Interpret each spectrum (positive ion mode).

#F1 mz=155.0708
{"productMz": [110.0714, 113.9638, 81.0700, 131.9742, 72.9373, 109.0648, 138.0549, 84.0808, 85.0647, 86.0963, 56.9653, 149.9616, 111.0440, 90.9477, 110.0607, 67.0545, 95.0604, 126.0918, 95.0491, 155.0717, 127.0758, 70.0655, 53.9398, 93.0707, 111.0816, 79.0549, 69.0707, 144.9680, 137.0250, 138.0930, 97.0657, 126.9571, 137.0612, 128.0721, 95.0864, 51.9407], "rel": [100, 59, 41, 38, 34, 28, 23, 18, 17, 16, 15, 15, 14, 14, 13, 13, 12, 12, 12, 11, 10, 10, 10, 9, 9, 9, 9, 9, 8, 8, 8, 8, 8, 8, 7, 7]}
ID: Precursor loses CO to 127.0758, CH2O2 to 109.0648, C2H4O2 to 95.0491, C2H2O3 to 81.0700. Fragments with one fitting formula: 111.0816 C7H11O+, 97.0657 C6H9O+, 95.0864 C7H11+, 95.0604 C5H7N2+, 93.0707 C7H9+, 81.0700 C6H9+, 79.0549 C6H7+, 69.0707 C5H9+, 67.0545 C5H7+. Retention time: 75 s.

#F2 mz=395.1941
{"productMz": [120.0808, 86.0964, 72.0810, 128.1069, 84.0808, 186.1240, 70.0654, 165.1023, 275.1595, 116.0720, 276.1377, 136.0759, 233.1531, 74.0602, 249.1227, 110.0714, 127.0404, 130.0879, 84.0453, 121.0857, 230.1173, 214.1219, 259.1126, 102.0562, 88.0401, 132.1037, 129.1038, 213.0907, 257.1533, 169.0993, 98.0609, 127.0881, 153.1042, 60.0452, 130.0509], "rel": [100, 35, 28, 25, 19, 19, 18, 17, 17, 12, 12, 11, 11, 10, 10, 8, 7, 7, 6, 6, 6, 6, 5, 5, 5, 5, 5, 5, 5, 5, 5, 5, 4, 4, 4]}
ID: C18H27N4O6+; most likely C18H26N4O6 as [M+H]+. No structure assigned. This scan alone may not settle the call. Retention time: 76 s.
Peak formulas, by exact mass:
- 275.1595 C12H23N2O5+
- 249.1227 C13H17N2O3+
- 233.1531 C15H21O2+
- 230.1173 C14H16NO2+
- 214.1219 C14H16NO+
- 213.0907 C14H13O2+
- 186.1240 C8H16N3O2+
- 165.1023 C9H13N2O+
- 136.0759 C8H10NO+
- 130.0509 C5H8NO3+
- 128.1069 C7H14NO+
- 120.0808 C8H10N+
- 110.0714 C5H8N3+
- 102.0562 C4H8NO2+
- 98.0609 C5H8NO+
- 88.0401 C3H6NO2+
- 86.0964 C5H12N+
- 84.0808 C5H10N+
- 84.0453 C4H6NO+
- 74.0602 C3H8NO+
- 72.0810 C4H10N+
- 70.0654 C4H8N+
- 60.0452 C2H6NO+

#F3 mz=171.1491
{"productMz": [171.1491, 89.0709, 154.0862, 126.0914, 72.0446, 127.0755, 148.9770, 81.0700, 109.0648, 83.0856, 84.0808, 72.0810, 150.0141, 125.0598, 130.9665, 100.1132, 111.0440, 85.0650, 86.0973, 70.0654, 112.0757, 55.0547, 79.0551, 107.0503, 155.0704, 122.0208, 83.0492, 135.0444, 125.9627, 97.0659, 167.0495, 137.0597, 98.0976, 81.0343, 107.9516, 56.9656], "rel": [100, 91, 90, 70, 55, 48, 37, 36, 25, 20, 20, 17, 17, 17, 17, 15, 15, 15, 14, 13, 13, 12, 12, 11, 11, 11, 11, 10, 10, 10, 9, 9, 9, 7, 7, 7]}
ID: Ion formula probably C9H19N2O+. Retention time: 76 s.
Peak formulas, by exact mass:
- 171.1491 C9H19N2O+ precursor
- 126.0914 C7H12NO+
- 112.0757 C6H10NO+
- 100.1132 C6H14N+
- 98.0976 C6H12N+
- 97.0659 C6H9O+
- 89.0709 C3H9N2O+
- 86.0973 C5H12N+
- 85.0650 C5H9O+
- 84.0808 C5H10N+
- 83.0856 C6H11+
- 83.0492 C5H7O+
- 81.0700 C6H9+
- 81.0343 C5H5O+
- 79.0551 C6H7+
- 72.0810 C4H10N+
- 72.0446 C3H6NO+
- 70.0654 C4H8N+
- 55.0547 C4H7+
Possible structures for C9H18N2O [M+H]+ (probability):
- 3-Cyclohexyl-1,1-dimethylurea, CN(C)C(=O)NC1CCCCC1: 11%
- none of these: 89%

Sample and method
Organism: Mus musculus
Instrument: Q-Exactive
Study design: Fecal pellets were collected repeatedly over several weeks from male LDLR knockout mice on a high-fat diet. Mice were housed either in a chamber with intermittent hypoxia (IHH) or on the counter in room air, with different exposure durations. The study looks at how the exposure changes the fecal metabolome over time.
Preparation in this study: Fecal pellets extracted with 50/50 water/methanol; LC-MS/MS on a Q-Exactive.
Run details: time: collection 1; cage: 11; medium: high-fat diet; genotype: LDLR knockout; extract: 50/50 water/methanol; setting: On counter; latitude and longitude as deposited: 32.84 N, 117.26 W; material: feces; dose: 4 weeks; treatment: room air control
Dataset: Mouse Fecal Metabolites
Tags: Mouse, Fecal, Feces
